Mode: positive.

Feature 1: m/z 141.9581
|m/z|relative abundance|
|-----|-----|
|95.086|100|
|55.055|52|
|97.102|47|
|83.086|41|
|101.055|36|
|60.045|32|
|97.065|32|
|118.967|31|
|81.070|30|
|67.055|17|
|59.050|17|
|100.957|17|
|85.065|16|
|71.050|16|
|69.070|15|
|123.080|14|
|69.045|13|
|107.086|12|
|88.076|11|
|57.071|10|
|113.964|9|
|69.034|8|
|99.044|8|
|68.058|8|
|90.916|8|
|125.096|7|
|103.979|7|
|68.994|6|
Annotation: Formula: undetermined. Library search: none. Retention time: 9.0 min.

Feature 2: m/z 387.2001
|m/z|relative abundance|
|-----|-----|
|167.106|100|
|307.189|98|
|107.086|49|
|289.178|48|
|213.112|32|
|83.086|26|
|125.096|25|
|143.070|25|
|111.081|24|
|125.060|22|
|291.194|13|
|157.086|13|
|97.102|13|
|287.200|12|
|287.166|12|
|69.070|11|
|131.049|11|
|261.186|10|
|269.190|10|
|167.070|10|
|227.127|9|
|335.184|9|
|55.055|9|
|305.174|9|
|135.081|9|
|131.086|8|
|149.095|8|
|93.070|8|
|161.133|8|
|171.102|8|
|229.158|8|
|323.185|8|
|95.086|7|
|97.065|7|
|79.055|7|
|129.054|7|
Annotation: Ion C19H31O8+, likely [M+H]+ of C19H30O8; structure open. Confidence 0.76. Retention time: 8.2 min.
Peaks:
55.055: C4H7+
69.070: C5H9+
79.055: C6H7+
83.086: C6H11+
93.070: C7H9+
95.086: C7H11+
97.065: C6H9O+
97.102: C7H13+
107.086: C8H11+
111.081: C7H11O+
125.060: C7H9O2+
125.096: C8H13O+
129.054: C6H9O3+
131.049: C9H7O+
131.086: C10H11+
135.081: C9H11O+
143.070: C7H11O3+
149.095: C10H13O+
157.086: C8H13O3+
161.133: C12H17+
167.070: C9H11O3+
167.106: C10H15O2+
171.102: C9H15O3+
213.112: C11H17O4+ (loss of C8H14O4)
227.127: C12H19O4+ (loss of C7H12O4)
229.158: C16H21O+ (loss of C3H10O7)
289.178: C18H25O3+ (loss of CH6O5)
291.194: C18H27O3+ (loss of CH4O5)
305.174: C18H25O4+ (loss of CH6O4)
307.189: C18H27O4+ (loss of CH4O4)
323.185: C18H27O5+ (loss of CH2O2 + H2O)

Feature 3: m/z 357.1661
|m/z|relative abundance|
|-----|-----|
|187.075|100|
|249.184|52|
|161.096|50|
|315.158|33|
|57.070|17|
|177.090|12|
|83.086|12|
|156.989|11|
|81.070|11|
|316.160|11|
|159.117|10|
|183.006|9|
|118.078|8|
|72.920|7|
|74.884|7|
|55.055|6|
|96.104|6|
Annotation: Tentative composition C19H26NaO5+. Confidence 0.55. Retention time: 8.8 min.
Peaks:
55.055: C4H7+
57.070: C4H9+
81.070: C6H9+
83.086: C6H11+
159.117: C12H15+ (loss of C7H11NaO5)
161.096: C11H13O+ (loss of C8H13NaO4)
177.090: C11H13O2+ (loss of C8H13NaO3)
187.075: C12H11O2+ (loss of C7H15NaO3)
249.184: C16H25O2+ (loss of C3HNaO3)
315.158: C19H23O4+ (loss of H3NaO)

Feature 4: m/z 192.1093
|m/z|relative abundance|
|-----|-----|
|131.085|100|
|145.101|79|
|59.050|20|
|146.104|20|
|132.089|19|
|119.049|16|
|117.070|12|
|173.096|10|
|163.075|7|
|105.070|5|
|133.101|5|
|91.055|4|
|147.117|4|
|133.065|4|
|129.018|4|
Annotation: Ion formula C12H15O2+; adduct and structure open. What was isolated is the M+1 isotope of that ion. Confidence 0.95. Retention time: 8.0 min.

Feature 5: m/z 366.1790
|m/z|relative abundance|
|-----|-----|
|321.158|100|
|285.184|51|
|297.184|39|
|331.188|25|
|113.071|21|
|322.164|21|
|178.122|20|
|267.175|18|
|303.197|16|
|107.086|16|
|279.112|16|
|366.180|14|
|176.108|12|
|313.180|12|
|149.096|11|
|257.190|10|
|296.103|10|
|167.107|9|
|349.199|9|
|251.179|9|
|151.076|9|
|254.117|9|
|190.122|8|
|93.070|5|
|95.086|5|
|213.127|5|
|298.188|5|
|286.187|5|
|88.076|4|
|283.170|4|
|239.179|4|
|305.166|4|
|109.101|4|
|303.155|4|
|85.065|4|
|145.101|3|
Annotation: Ion C21H24N3O3+, likely [M+H]+ of C21H23N3O3; structure open. This scan alone may not settle the call. Confidence 0.82. Retention time: 8.6 min.
Structure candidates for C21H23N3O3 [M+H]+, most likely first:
Brevianamide C, CC(C)C1CC23CCCN2C(=O)C1(C=C1Nc2ccccc2C1=O)NC3=O 0.16
Brevianamide D, CC(C)C1CC2(C=C3Nc4ccccc4C3=O)NC(=O)C13CCCN3C2=O 0.11
Brevianamide A, CC1(C)C2CC34CCCN3C(=O)C2(CC12Nc1ccccc1C2=O)N=C4O 0.06
Brevianamide Y, CC1(C)C2CC34CCCN3C(=O)C2(CC12C(=O)Nc1ccccc12)NC4=O 0.03
something else 0.64
Peaks:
88.076: C4H10NO+
93.070: C7H9+
95.086: C7H11+
107.086: C8H11+
113.071: C5H9N2O+
149.096: C10H13O+
151.076: C9H11O2+
167.107: C10H15O2+ (loss of C11H9N3O)
176.108: C11H14NO+ (loss of C10H10N2O2)
178.122: C11H16NO+ (loss of C10H8N2O2)
190.122: C12H16NO+ (loss of C9H8N2O2)
213.127: C15H17O+ (loss of C6H7N3O2)
239.179: C18H23+ (loss of C3HN3O3)
251.179: C19H23+ (loss of C2HN3O3)
254.117: C16H16NO2+ (loss of C5H8N2O)
267.175: C19H23O+ (loss of C2HN3O2)
279.112: C17H15N2O2+ (loss of C4H9NO)
296.103: C16H14N3O3+ (loss of C5H10)
297.184: C18H23N3O+•
321.158: C20H21N2O2+ (loss of CH3NO)
366.180: C21H24N3O3+ (precursor)

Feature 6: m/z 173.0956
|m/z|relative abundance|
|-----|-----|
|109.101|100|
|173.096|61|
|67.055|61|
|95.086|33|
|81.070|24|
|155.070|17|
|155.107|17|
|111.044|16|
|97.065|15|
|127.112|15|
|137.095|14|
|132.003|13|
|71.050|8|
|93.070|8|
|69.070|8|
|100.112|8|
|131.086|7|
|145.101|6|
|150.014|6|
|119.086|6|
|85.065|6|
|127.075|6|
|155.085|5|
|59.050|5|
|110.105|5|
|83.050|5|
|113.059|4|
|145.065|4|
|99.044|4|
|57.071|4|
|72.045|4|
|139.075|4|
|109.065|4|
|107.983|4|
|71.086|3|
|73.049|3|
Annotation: Ion formula C12H13O+; adduct and structure open. Retention time: 8.2 min.

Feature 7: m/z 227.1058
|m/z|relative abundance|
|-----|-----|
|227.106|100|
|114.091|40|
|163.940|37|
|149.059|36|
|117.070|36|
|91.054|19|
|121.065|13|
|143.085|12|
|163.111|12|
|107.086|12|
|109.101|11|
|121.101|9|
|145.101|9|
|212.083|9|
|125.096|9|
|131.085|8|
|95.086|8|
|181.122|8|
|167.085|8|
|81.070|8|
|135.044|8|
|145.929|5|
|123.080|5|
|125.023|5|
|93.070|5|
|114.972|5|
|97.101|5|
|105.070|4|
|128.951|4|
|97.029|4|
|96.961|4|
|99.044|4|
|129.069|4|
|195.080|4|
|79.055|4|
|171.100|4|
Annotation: Ion C15H15O2+, likely [M+H]+ of C15H14O2; structure open. Confidence 0.79. Retention time: 8.2 min.
Structure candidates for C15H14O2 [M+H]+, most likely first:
Pinosylvin methyl ether, COc1cc(O)cc(C=Cc2ccccc2)c1 0.52
something else 0.48
Peaks:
79.055: C6H7+ (loss of C9H8O2)
81.070: C6H9+ (loss of C9H6O2)
91.054: C7H7+ (loss of C8H8O2)
93.070: C7H9+ (loss of C8H6O2)
95.086: C7H11+ (loss of C8H4O2)
97.029: C5H5O2+ (loss of C10H10)
99.044: C5H7O2+ (loss of C10H8)
105.070: C8H9+ (loss of C7H6O2)
107.086: C8H11+ (loss of C7H4O2)
117.070: C9H9+ (loss of C6H6O2)
121.065: C8H9O+ (loss of C7H6O)
123.080: C8H11O+ (loss of C7H4O)
129.069: C10H9+ (loss of C5H6O2)
131.085: C10H11+ (loss of C5H4O2)
135.044: C8H7O2+ (loss of C7H8)
143.085: C11H11+ (loss of C4H4O2)
145.101: C11H13+ (loss of C4H2O2)
149.059: C9H9O2+ (loss of C6H6)
167.085: C13H11+ (loss of C2H4O2)
195.080: C14H11O+ (loss of CH4O)
212.083: C14H12O2+•
227.106: C15H15O2+ (precursor)

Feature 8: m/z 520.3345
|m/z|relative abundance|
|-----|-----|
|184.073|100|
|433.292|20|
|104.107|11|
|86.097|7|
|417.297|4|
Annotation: By mass alone: 104.107 C5H14NO+, 86.097 C5H12N+. Formula: undetermined. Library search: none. Retention time: 9.2 min.

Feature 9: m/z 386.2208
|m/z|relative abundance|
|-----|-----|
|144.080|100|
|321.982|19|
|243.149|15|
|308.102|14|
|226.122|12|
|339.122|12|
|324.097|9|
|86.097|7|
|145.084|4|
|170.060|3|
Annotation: Ion C25H28N3O+, likely [M+H]+ of C25H27N3O; structure open. Confidence 0.81. Retention time: 7.7 min.
Peaks:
86.097: C5H12N+
144.080: C10H10N+
226.122: C15H16NO+ (loss of C10H12N2)
243.149: C15H19N2O+ (loss of C10H9N)

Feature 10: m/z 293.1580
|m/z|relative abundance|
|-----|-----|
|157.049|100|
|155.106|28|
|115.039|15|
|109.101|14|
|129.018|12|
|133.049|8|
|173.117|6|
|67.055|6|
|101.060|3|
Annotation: Tentative composition C13H25O7+. Another ion of the same compound would help confirm this. Confidence 0.88. Retention time: 7.6 min.
Peaks:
67.055: C5H7+
109.101: C8H13+ (loss of C5H12O7)
115.039: C5H7O3+ (loss of C8H18O4)
129.018: C5H5O4+ (loss of C8H20O3)
133.049: C5H9O4+ (loss of C8H16O3)
155.106: C9H15O2+ (loss of C4H10O5)
157.049: C7H9O4+ (loss of C6H16O3)
173.117: C9H17O3+ (loss of C4H8O4)

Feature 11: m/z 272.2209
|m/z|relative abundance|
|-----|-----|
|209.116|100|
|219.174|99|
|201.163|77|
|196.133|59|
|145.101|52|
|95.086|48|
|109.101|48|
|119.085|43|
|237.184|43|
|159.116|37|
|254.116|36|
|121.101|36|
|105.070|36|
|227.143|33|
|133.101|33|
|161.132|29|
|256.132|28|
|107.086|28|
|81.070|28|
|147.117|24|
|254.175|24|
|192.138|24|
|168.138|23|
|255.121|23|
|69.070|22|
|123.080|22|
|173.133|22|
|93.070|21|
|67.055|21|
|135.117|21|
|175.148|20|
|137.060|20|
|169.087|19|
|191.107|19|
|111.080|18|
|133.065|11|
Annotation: Tentative composition C15H30NO3+. Confidence 0.87. Retention time: 7.9 min.
Peaks:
67.055: C5H7+
69.070: C5H9+
81.070: C6H9+ (loss of C9H21NO3)
93.070: C7H9+ (loss of C8H21NO3)
95.086: C7H11+ (loss of C8H19NO3)
105.070: C8H9+ (loss of C7H21NO3)
107.086: C8H11+ (loss of C7H19NO3)
109.101: C8H13+ (loss of C7H17NO3)
111.080: C7H11O+ (loss of C8H19NO2)
119.085: C9H11+ (loss of C6H19NO3)
121.101: C9H13+ (loss of C6H17NO3)
123.080: C8H11O+ (loss of C7H19NO2)
133.065: C9H9O+ (loss of C6H21NO2)
133.101: C10H13+ (loss of C5H17NO3)
135.117: C10H15+ (loss of C5H15NO3)
137.060: C8H9O2+ (loss of C7H21NO)
145.101: C11H13+ (loss of C4H17NO3)
147.117: C11H15+ (loss of C4H15NO3)
159.116: C12H15+ (loss of C3H15NO3)
161.132: C12H17+ (loss of C3H13NO3)
168.138: C10H18NO+ (loss of C5H12O2)
173.133: C13H17+ (loss of C2H13NO3)
175.148: C13H19+ (loss of C2H11NO3)
192.138: C12H18NO+ (loss of C3H12O2)
201.163: C15H21+ (loss of H9NO3)
219.174: C15H23O+ (loss of 2 H2O + NH3)
237.184: C15H25O2+ (loss of H2O + NH3)

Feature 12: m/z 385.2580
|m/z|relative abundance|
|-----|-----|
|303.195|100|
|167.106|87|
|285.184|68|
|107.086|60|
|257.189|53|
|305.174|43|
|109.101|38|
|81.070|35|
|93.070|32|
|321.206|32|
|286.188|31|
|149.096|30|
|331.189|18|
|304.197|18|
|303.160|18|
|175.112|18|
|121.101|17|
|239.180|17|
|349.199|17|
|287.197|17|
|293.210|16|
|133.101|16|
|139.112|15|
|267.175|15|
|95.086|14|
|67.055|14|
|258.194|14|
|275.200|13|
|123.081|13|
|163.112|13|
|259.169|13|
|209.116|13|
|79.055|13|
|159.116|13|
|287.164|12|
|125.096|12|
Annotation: By mass alone: 163.112 C11H15O+, 159.116 C12H15+, 139.112 C9H15O+, 133.101 C10H13+, 123.081 C8H11O+, 121.101 C9H13+, 109.101 C8H13+, 107.086 C8H11+, 95.086 C7H11+, 93.070 C7H9+, 81.070 C6H9+, 79.055 C6H7+, 67.055 C5H7+. Tentative formulas, best first: C21H37O6+ (77% of fragment height); C22H33N4O2+ (72% of fragment height). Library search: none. Retention time: 8.3 min.

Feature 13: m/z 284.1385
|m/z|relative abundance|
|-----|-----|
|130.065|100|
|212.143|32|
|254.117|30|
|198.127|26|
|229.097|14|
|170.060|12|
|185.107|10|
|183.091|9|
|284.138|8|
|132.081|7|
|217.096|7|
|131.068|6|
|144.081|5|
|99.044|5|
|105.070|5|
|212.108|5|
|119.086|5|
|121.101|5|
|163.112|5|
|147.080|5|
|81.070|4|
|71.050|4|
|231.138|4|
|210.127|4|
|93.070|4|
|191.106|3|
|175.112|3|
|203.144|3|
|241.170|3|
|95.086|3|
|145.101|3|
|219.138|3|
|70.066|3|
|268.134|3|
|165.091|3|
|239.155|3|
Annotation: Likely cyclo(L-Trp-L-Pro), O=C1NC(Cc2c[nH]c3ccccc23)C(=O)N2CCCC12 or a close isomer (C16H17N3O2, [M+H]+). Confidence 0.81. Retention time: 7.8 min.
Structure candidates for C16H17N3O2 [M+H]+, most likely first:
cyclo(L-Trp-L-Pro), O=C1NC(Cc2c[nH]c3ccccc23)C(=O)N2CCCC12 0.81
CC=C1C(=O)NC(Cc2c[nH]c3ccccc23)C(=O)N1C 0.04
CC=C1NC(=O)C(Cc2c[nH]c3ccccc23)N(C)C1=O 0.03
something else 0.12
Peaks:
71.050: C4H7O+
81.070: C6H9+
99.044: C5H7O2+ (loss of C11H11N3)
105.070: C8H9+ (loss of C8H9N3O2)
119.086: C9H11+ (loss of C7H7N3O2)
121.101: C9H13+ (loss of C7H5N3O2)
130.065: C9H8N+ (loss of C7H10N2O2)
132.081: C9H10N+ (loss of C7H8N2O2)
144.081: C10H10N+ (loss of C6H8N2O2)
147.080: C10H11O+ (loss of C6H7N3O)
163.112: C11H15O+ (loss of C5H3N3O)
170.060: C11H8NO+ (loss of C5H10N2O)
183.091: C12H11N2+ (loss of C4H7NO2)
185.107: C12H13N2+ (loss of C4H5NO2)
198.127: C14H16N+ (loss of C2H2N2O2)
212.143: C15H18N+ (loss of CN2O2)
217.096: C12H13N2O2+ (loss of C4H5N)
229.097: C13H13N2O2+ (loss of C3H5N)
284.138: C16H18N3O2+ (precursor)

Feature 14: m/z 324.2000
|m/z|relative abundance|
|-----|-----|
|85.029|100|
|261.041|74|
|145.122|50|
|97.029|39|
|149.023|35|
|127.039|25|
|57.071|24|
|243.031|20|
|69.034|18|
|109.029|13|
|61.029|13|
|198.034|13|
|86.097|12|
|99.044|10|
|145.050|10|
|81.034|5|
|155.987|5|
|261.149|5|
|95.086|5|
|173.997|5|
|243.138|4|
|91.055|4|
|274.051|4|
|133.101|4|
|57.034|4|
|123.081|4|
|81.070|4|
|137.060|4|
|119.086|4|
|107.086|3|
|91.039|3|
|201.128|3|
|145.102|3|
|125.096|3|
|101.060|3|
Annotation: By mass alone: 109.029 C6H5O2+, 99.044 C5H7O2+, 97.029 C5H5O2+, 86.097 C5H12N+, 85.029 C4H5O2+, 81.034 C5H5O+, 69.034 C4H5O+, 61.029 C2H5O2+. Formula: undetermined. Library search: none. Retention time: 8.0 min.

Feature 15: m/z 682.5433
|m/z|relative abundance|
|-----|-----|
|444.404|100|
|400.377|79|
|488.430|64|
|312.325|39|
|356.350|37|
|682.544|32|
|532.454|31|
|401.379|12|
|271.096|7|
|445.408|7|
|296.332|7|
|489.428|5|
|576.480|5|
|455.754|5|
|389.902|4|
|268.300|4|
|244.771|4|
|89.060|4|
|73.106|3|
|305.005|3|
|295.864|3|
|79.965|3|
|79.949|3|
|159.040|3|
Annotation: Tentative composition C36H76NO10+. Another ion of the same compound would help confirm this. Confidence 0.51. Retention time: 8.3 min.
Peaks:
296.332: C20H42N+
312.325: C20H42NO+
400.377: C24H50NO3+
444.404: C26H54NO4+
488.430: C28H58NO5+ (loss of C8H18O5)
682.544: C36H76NO10+ (precursor)

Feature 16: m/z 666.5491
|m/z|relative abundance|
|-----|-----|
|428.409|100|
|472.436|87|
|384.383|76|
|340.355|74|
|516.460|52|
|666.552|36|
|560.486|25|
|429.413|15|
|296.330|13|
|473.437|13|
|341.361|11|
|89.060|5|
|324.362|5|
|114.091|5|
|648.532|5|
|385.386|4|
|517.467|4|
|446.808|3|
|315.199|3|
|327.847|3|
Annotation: By mass alone: 114.091 C6H12NO+, 89.060 C4H9O2+. Formula: undetermined. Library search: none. Retention time: 8.5 min.

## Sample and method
Listed for the study as a whole: Bacteria, Fungi
Acquired on: Q Exactive Plus
Study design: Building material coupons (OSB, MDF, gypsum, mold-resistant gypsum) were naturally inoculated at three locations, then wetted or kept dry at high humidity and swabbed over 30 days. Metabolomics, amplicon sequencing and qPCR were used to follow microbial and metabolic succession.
Preparation in this study: Swabs preserved in 50% ethanol; HPLC-MS/MS on Q Exactive, XBridge BEH Shield RP18 column, water/acetonitrile with 0.1% formic acid, positive mode, HCD MS2; Compound Discoverer processing.
Setting: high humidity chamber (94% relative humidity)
Material: building material coupon swab
Data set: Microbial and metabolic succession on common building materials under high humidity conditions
